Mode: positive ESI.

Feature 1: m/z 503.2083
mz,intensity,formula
69.034,4,C4H5O+
85.029,6,C4H5O2+
127.038,4,C6H7O3+
131.049,11,C9H7O+
137.059,27,C8H9O2+
161.059,9,C10H9O2+
163.075,41,C10H11O2+
175.075,8,C11H11O2+
187.075,9,C12H11O2+
187.180,3,C10H23N2O+
311.127,9,
323.125,4,
337.169,5,C10H26N4NaO7+
337.203,8,C20H25N4O+
337.251,3,
337.299,3,
353.935,3,
503.208,100,precursor
ID: Best ion formula, uncertain: C22H32N4NaO8+. Another ion of the same compound would help confirm this. Confidence 0.55. RT = 247 s

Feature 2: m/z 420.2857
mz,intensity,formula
84.081,2,
154.123,8,C9H16NO+
168.174,15,C11H22N+
184.170,2,
281.258,100,C17H33N2O+
376.295,43,C22H38N3O2+
376.342,2,
420.281,3,precursor
ID: Best ion formula, uncertain: C23H38N3O4+. Confidence 0.81. RT = 264 s

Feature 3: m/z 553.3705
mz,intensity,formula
85.993,1,
86.097,3,C5H12N+
101.125,2,
161.034,2,C8H5N2O2+
167.117,14,C9H15N2O+
168.102,7,C9H14NO2+
185.128,5,C9H17N2O2+
262.144,2,C15H20NO3+
266.150,3,C13H20N3O3+
267.134,9,
287.244,6,C14H31N4O2+
351.239,8,C18H31N4O3+
369.249,10,C18H33N4O4+
387.259,3,C18H35N4O5+
453.351,2,
457.667,2,
471.457,2,
535.361,17,C27H47N6O5+
553.370,100,precursor
ID: Likely formula C27H48N6O6 ([M+H]+, ion C27H49N6O6+). Confidence 0.88. RT = 234 s.
Structure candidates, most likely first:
O=C1CCC(=O)NCCCCCNC(=O)CCC(=O)NCCCCCNC(=O)CCC(=O)NCCCCCN1 as [M+H]+ (in silico), p=16%
NCCCCCNC(=O)CCC(=O)NCCCCCNC(=O)CCC(=O)NCCCCCNC(=O)CCC(=O)O as [M+H-H2O]+, p=5%
not listed, p=79%

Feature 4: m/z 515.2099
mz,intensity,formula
185.042,11,C6H10NaO5+
187.058,7,C6H12NaO5+
337.248,7,
337.283,4,
337.340,4,
337.419,3,
353.156,100,C16H26NaO7+
384.815,3,
434.012,3,
478.124,4,
515.208,80,precursor
ID: Best ion formula, uncertain: C22H36NaO12+. Confidence 0.86. RT = 257 s.
Structure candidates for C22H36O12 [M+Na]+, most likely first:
CCCCCCCCCC(=O)OCC(O)C1OC(=O)C(OC2OC(CO)C(O)C(O)C2O)=C1O, p=18%
not listed, p=82%

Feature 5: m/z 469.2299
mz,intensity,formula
72.081,1,
85.029,1,
85.040,1,
114.103,8,C5H12N3+
115.086,4,C5H11N2O+
127.039,1,
131.129,1,
144.065,2,C6H10NO3+
145.028,1,
155.129,1,
156.113,2,C7H14N3O+
162.076,4,C6H12NO4+
177.054,31,C10H9O3+
180.087,1,C6H14NO5+
197.140,1,
205.082,1,
221.139,1,
247.143,2,C14H19N2O2+
248.127,3,C14H18NO3+
257.161,1,
265.154,5,C14H21N2O3+
290.149,14,C15H20N3O3+
291.133,2,C15H19N2O4+
307.176,30,C15H23N4O3+
331.175,3,
332.160,3,C17H22N3O4+
349.186,6,
373.187,3,
374.169,3,C19H24N3O5+
379.197,1,C18H27N4O5+
397.186,1,
433.207,4,C21H29N4O6+
434.192,1,
451.217,1,C21H31N4O7+
452.201,1,
469.228,100,precursor
ID: Likely formula C21H32N4O8 ([M+H]+, ion C21H33N4O8+). Confidence 0.74. RT = 116 s

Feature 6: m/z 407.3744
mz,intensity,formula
62.942,2,
84.081,17,C5H10N+
98.097,8,C6H12N+
100.076,10,C5H10NO+
105.982,3,
112.113,6,C7H14N+
129.139,12,C7H17N2+
167.949,3,
169.133,21,C9H17N2O+
171.148,17,C9H19N2O+
194.190,10,C13H24N+
214.193,3,
237.233,4,C15H29N2+
252.918,3,
259.857,3,
284.297,3,
333.289,15,C21H37N2O+
337.218,4,
337.253,6,
338.421,3,
358.722,3,
388.863,3,
407.375,100,precursor
ID: Best ion formula, uncertain: C24H47N4O+. Confidence 0.67. RT = 266 s

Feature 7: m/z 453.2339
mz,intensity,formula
57.053,1,
85.029,2,C4H5O2+
114.103,7,C5H12N3+
115.087,4,C5H11N2O+
146.081,3,C6H12NO3+
156.113,2,C7H14N3O+
177.054,30,C10H9O3+
197.140,3,C9H17N4O+
247.142,2,
248.128,3,C14H18NO3+
265.154,8,C14H21N2O3+
286.743,2,
290.149,17,C15H20N3O3+
291.133,3,C15H19N2O4+
307.176,43,C15H23N4O3+
321.710,2,
331.176,6,
337.295,3,
349.185,4,
373.186,8,C19H25N4O4+
374.171,3,C19H24N3O5+
375.983,2,
414.479,2,
453.234,100,precursor
ID: Likely formula C21H32N4O7 ([M+H]+, ion C21H33N4O7+). Class: Cinnamic acids and derivatives. Confidence 0.90. RT = 221 s.
Structure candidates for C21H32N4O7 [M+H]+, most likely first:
COc1cc(C=CC(=O)NCCCCNC(=N)N)ccc1OC1OC(C)C(O)C(O)C1O (in silico), p=15%
not listed, p=85%

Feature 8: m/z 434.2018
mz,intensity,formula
57.034,4,C3H5O+
58.020,3,
60.029,3,
75.045,7,C3H7O2+
131.049,63,C9H7O+
137.060,7,C8H9O2+
151.075,4,C9H11O2+
163.075,100,C10H11O2+
166.062,8,
179.071,8,
181.085,53,C10H13O3+
237.113,17,C13H17O4+
255.122,70,C13H19O5+
337.228,8,
337.273,13,
357.236,5,
427.688,7,
ID: Tentatively COc1cc(C=CCO)ccc1OC(CO)COC1OC(CO)C(O)C(O)C1O or a related isomer (C19H28O10, [M+NH4]+). Confidence 0.52. RT = 216 s.
Structure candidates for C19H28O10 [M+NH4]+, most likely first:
COc1cc(C=CCO)ccc1OC(CO)COC1OC(CO)C(O)C(O)C1O, p=28%
COc1cc(C=CCOC(CO)COC2OC(CO)C(O)C(O)C2O)ccc1O, p=13%
not listed, p=59%

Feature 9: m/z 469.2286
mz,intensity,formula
114.103,8,C5H12N3+
115.087,3,C5H11N2O+
144.065,2,C6H10NO3+
162.075,3,C6H12NO4+
177.054,25,C10H9O3+
180.086,2,C6H14NO5+
205.082,2,C7H13N2O5+
247.144,2,C14H19N2O2+
248.128,2,C14H18NO3+
257.160,1,C11H21N4O3+
265.153,5,C14H21N2O3+
290.149,11,C15H20N3O3+
307.175,28,
324.918,1,
331.175,2,
332.160,2,C17H22N3O4+
337.249,4,C19H33N2O3+
337.290,2,
349.186,8,
373.187,2,C19H25N4O4+
427.662,1,
433.210,4,C21H29N4O6+
451.215,2,
469.228,100,precursor
ID: Likely formula C21H32N4O8 ([M+H]+, ion C21H33N4O8+). Confidence 0.74. RT = 189 s

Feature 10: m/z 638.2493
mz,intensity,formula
57.034,4,C3H5O+
61.029,5,C2H5O2+
69.034,12,C4H5O+
71.050,12,C4H7O+
73.029,14,C3H5O2+
75.045,4,C3H7O2+
81.034,4,
83.050,26,C5H7O+
85.029,100,C4H5O2+
97.029,38,C5H5O2+
111.044,51,C6H7O2+
115.039,29,C5H7O3+
127.039,35,C6H7O3+
129.055,80,C6H9O3+
133.049,31,C5H9O4+
139.039,5,C7H7O3+
145.049,52,C6H9O4+
147.065,45,C6H11O4+
163.060,16,C6H11O5+
169.049,17,C8H9O4+
187.060,6,C8H11O5+
192.010,4,
225.075,9,C11H13O5+
237.076,9,C12H13O5+
241.069,5,
243.086,14,C11H15O6+
255.086,21,C12H15O6+
255.906,5,
261.097,9,C11H17O7+
273.097,17,C12H17O7+
279.107,5,C11H19O8+
306.301,6,
309.118,14,C12H21O9+
450.898,5,
483.357,4,
ID: Tentatively CC1OC(OCC2OC(O)C(OC3OC(CO)C(O)C(O)C3O)C(O)C2OC2OCC(O)C(O)C2O)C(O)C(O)C1O or a related isomer (C23H40O19, [M+NH4]+). Confidence 0.50. RT = 112 s

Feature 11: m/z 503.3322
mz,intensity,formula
184.169,18,C11H22NO+
244.134,6,
297.974,6,
299.268,16,C17H35N2O2+
337.240,10,
337.277,13,C24H35N+•
337.348,5,C23H45O+
341.279,100,C19H37N2O3+
503.332,19,precursor
ID: Best ion formula, uncertain: C25H47N2O8+. Confidence 0.83. RT = 242 s

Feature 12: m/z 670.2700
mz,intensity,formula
69.034,3,
72.951,3,
85.029,6,C4H5O2+
87.044,8,C4H7O2+
97.029,11,C5H5O2+
115.039,18,C5H7O3+
133.049,17,C5H9O4+
137.059,100,C8H9O2+
149.059,6,C9H9O2+
150.076,6,C5H12NO4+
161.059,29,C10H9O2+
163.075,4,C10H11O2+
175.075,42,C11H11O2+
180.979,2,
187.075,7,C12H11O2+
193.086,11,C11H13O3+
205.085,10,C12H13O3+
247.073,2,
251.106,7,C17H15O2+
279.100,19,C18H15O3+
291.101,3,
311.127,51,C19H19O4+
311.160,5,
323.127,14,C20H19O4+
329.138,6,C19H21O5+
341.139,14,C20H21O5+
418.466,3,
534.055,3,
594.117,3,
ID: Tentatively COc1cc(C2Oc3c(OC)cc(C=CCOC4OC(CO)C(O)C(O)C4OC4OCC(O)(CO)C4O)cc3C2CO)ccc1O or a related isomer (C31H40O15, [M+NH4]+). Confidence 0.52. RT = 258 s.
Structure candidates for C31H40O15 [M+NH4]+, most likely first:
COc1cc(C2Oc3c(OC)cc(C=CCO)cc3C2CO)ccc1OC1OC(CO)C(O)C(O)C1OC1OCC(O)(CO)C1O, p=30%
COc1cc(C2Oc3c(OC)cc(C=CCOC4OC(CO)C(O)C(O)C4OC4OCC(O)(CO)C4O)cc3C2CO)ccc1O, p=9%
COc1cc(C2Oc3c(OC)cc(C=CCOC4OC(COC5OCC(O)(CO)C5O)C(O)C(O)C4O)cc3C2CO)ccc1O, p=5%
not listed, p=56%

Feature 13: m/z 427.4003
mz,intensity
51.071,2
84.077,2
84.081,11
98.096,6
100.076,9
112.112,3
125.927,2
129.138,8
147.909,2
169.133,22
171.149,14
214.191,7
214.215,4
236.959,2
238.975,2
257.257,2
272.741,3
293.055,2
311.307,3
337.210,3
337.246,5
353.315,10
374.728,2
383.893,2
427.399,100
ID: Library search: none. Formula candidates: C24H51N4O2+ (65% of fragment height). Small ions: 129.138 C7H17N2+, 112.112 C7H14N+, 100.076 C5H10NO+, 98.096 C6H12N+, 84.081 C5H10N+. RT = 217 s

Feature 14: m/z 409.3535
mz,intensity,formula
82.869,1,
84.081,4,C5H10N+
98.097,5,C6H12N+
100.076,15,C5H10NO+
118.131,1,
134.876,1,
169.133,11,C9H17N2O+
171.149,15,C9H19N2O+
214.191,2,C11H24N3O+
224.175,1,C12H22N3O+
228.171,2,C11H22N3O2+
236.200,1,C15H26NO+
242.186,7,C12H24N3O2+
293.257,3,C18H33N2O+
307.274,2,C19H35N2O+
337.212,2,
337.247,3,
337.320,2,C21H41N2O+
361.877,1,
381.358,4,C22H45N4O+
391.342,10,C23H43N4O+
409.353,100,precursor
ID: Likely formula C23H44N4O2 ([M+H]+, ion C23H45N4O2+). Confidence 0.89. RT = 267 s

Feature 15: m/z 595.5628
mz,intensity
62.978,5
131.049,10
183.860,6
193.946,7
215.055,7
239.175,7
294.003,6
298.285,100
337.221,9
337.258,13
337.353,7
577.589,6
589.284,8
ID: The ion at 298.285 would be the monomer if this is a proton-bound dimer. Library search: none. Formula candidates: C38H75O4+ (31% of fragment height). RT = 227 s

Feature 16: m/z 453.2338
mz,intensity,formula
69.031,4,
85.029,4,C4H5O2+
114.103,6,C5H12N3+
134.870,4,
177.054,29,C10H9O3+
265.155,6,C14H21N2O3+
290.150,15,C15H20N3O3+
307.175,34,
337.251,9,
337.287,8,
373.187,6,C19H25N4O4+
427.702,5,
453.234,100,precursor
ID: Likely formula C21H32N4O7 ([M+H]+, ion C21H33N4O7+). Confidence 0.87. RT = 119 s.
Structure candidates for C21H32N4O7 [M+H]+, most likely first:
COc1cc(C=CC(=O)NCCCCNC(=N)N)ccc1OC1OC(C)C(O)C(O)C1O (in silico), p=15%
not listed, p=85%

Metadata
Species: Albizia julibrissin
Acquired on: Orbitrap Fusion
Study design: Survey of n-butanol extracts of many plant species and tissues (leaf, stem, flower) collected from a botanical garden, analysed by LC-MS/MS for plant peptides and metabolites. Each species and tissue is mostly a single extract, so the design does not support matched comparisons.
Setting: botanical garden, adult live plants
Material: stem
Data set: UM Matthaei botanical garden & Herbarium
Keywords: Plant peptides
